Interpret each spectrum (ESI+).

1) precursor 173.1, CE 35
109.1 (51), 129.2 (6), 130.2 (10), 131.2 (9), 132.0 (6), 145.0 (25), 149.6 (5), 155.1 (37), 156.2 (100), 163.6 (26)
Best ion formula, uncertain: C8H17N2O2+. A better scan would help confirm this. Eluted at 735 s.

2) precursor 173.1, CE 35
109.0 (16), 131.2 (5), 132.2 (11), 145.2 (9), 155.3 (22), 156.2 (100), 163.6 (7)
Best ion formula, uncertain: C8H17N2O2+. A better scan would help confirm this. Eluted at 737 s.

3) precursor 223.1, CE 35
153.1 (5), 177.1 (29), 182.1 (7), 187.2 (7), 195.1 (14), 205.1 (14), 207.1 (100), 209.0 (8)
Best ion formula, uncertain: C11H15N2O3+. This ion alone may not settle the call. Eluted at 738 s.

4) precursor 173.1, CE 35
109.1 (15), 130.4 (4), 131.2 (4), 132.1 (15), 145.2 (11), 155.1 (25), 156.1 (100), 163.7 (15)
Best ion formula, uncertain: C8H17N2O2+. A better scan would help confirm this. Eluted at 738 s.

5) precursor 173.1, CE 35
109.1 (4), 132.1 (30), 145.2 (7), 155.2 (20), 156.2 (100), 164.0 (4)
Composition C8H17N2O2+; not identified further. A better scan would help confirm this. Eluted at 743 s.

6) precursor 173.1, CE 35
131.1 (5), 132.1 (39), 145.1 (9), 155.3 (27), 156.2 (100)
Best ion formula, uncertain: C8H17N2O2+. A better scan would help confirm this. Eluted at 745 s.

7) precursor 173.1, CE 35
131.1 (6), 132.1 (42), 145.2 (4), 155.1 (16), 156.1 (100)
Composition C8H17N2O2+; not identified further. A better scan would help confirm this. Eluted at 747 s.

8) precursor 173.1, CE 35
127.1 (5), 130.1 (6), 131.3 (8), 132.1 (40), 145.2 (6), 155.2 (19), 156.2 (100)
Composition C8H17N2O2+; not identified further. A better scan would help confirm this. Eluted at 749 s.

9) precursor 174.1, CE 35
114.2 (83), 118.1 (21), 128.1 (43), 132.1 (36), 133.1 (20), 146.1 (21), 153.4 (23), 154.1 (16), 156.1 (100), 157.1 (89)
Best ion formula, uncertain: C9H20NS+. The call may need more than this one scan. Eluted at 752 s.

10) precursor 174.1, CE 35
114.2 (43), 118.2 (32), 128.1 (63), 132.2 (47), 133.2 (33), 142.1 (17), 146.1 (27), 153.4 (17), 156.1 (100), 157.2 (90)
Best ion formula, uncertain: C9H20NS+. The call may need more than this one scan. Eluted at 755 s.

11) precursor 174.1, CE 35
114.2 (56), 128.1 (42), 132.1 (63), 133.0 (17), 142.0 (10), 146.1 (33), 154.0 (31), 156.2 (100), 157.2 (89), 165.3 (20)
Best ion formula, uncertain: C9H20NS+. The call may need more than this one scan. Eluted at 756 s.

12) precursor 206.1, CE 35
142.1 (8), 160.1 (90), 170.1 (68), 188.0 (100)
Best ion formula, uncertain: C8H16NO5+. A better scan would help confirm this. Eluted at 772 s.

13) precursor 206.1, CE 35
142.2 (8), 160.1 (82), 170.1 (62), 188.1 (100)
Best ion formula, uncertain: C8H16NO5+. A better scan would help confirm this. Eluted at 775 s.

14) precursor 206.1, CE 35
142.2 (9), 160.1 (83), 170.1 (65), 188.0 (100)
Best ion formula, uncertain: C8H16NO5+. A better scan would help confirm this. Eluted at 777 s.

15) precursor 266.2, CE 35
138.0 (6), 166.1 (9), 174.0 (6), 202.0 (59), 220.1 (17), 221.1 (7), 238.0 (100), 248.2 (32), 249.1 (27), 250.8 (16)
Best ion formula, uncertain: C13H32NO4+. The call may need more than this one scan. Eluted at 793 s.

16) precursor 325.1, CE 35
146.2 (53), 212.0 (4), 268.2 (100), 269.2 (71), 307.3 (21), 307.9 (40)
Best ion formula, uncertain: C15H21N2O6+. The call may need more than this one scan. Eluted at 795 s.

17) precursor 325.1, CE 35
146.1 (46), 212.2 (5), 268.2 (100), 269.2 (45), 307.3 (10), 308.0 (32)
Best ion formula, uncertain: C15H21N2O6+. The call may need more than this one scan. Eluted at 797 s.

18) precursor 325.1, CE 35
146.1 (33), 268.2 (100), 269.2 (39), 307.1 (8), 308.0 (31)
Best ion formula, uncertain: C15H21N2O6+. The call may need more than this one scan. Eluted at 799 s.

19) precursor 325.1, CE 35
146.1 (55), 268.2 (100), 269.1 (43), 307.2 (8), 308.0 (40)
Best ion formula, uncertain: C15H21N2O6+. The call may need more than this one scan. Eluted at 800 s.

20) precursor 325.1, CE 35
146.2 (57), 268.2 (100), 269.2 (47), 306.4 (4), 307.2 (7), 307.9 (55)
Best ion formula, uncertain: C15H21N2O6+. The call may need more than this one scan. Eluted at 802 s.

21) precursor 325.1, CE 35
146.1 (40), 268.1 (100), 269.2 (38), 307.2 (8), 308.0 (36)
Best ion formula, uncertain: C15H21N2O6+. The call may need more than this one scan. Eluted at 804 s.

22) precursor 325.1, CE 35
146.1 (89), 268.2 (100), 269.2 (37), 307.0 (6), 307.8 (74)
Best ion formula, uncertain: C15H21N2O6+. The call may need more than this one scan. Eluted at 809 s.

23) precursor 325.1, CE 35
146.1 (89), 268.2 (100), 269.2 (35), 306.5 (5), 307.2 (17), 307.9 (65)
Best ion formula, uncertain: C15H21N2O6+. The call may need more than this one scan. Eluted at 810 s.

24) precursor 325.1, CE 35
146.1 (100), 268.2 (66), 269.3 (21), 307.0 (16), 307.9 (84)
Best ion formula, uncertain: C15H21N2O6+. The call may need more than this one scan. Eluted at 812 s.

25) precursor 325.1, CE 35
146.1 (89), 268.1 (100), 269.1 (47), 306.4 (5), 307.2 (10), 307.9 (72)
Best ion formula, uncertain: C15H21N2O6+. The call may need more than this one scan. Estimated probability 0.66. Eluted at 819 s.

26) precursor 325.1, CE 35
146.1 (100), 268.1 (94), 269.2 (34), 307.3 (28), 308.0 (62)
Best ion formula, uncertain: C15H21N2O6+. The call may need more than this one scan. Eluted at 820 s.

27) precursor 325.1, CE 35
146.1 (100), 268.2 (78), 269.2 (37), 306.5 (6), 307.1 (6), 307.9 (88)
Best ion formula, uncertain: C15H21N2O6+. The call may need more than this one scan. Eluted at 830 s.

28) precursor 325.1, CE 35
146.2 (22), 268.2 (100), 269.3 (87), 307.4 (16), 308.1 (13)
Best ion formula, uncertain: C15H21N2O6+. The call may need more than this one scan. Eluted at 833 s.

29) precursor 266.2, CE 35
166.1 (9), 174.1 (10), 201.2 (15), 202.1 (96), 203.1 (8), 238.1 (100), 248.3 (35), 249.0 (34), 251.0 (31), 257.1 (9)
Best ion formula, uncertain: C13H32NO4+. The call may need more than this one scan. Eluted at 838 s.

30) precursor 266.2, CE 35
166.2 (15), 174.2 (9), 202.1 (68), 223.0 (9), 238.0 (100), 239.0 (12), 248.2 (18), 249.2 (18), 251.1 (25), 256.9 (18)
Best ion formula, uncertain: C13H32NO4+. The call may need more than this one scan. Eluted at 843 s.

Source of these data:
Organism listed for the study: Brassica oleracea var. capitata
Instrument: LTQ-FT (Thermo Fisher Scientific)
This injection: cultivar: Satsukiou; organism: Brassica oleracea var. capitata; tissue: leaf
Title: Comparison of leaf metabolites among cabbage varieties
